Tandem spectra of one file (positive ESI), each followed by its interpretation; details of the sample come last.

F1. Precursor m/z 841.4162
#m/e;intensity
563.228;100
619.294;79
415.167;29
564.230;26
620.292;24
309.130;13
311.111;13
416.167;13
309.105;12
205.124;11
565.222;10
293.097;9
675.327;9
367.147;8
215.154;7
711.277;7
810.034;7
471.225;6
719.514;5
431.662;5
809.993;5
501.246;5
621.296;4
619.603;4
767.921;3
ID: Best ion formula, uncertain: C49H61O12+. This scan alone may not settle the call. RT = 10.8 min

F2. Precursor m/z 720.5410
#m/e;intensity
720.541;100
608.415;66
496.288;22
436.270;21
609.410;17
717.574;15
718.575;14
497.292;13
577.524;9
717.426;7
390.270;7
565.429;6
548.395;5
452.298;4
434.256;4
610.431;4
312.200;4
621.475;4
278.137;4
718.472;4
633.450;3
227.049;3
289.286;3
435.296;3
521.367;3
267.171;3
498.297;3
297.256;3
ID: Best ion formula, uncertain: C42H74NO8+. Estimated probability 0.57. RT = 10.9 min.
Assigned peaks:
  278.137 C15H20NO4+
  312.200 C13H30NO7+
  435.296 C22H43O8+
  436.270 C24H38NO6+
  496.288 C26H42NO8+
  548.395 C32H54NO6+
  577.524 C40H67NO+•
  608.415 C34H58NO8+
  610.431 C34H60NO8+
  720.541 C42H74NO8+ precursor

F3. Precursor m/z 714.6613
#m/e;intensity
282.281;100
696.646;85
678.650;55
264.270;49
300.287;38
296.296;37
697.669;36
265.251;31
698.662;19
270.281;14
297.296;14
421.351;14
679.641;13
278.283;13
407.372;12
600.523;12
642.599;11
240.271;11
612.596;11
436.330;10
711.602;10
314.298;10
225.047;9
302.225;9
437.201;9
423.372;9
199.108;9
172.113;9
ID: The ion is C43H88NO6+. This scan alone may not settle the call. RT = 10.9 min

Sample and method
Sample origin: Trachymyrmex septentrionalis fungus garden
Instrument: maXis
Study design: Fungus garden samples from the ant Trachymyrmex septentrionalis were collected at several sites and extracted for untargeted LC-MS/MS. The data serve as a test set for the Network Annotation Propagation tool, with no experimental comparison.
Method: C18 reversed phase, ESI, maXis Q-TOF
Material: fungus garden
Extract: dichloromethane/methanol
Dataset: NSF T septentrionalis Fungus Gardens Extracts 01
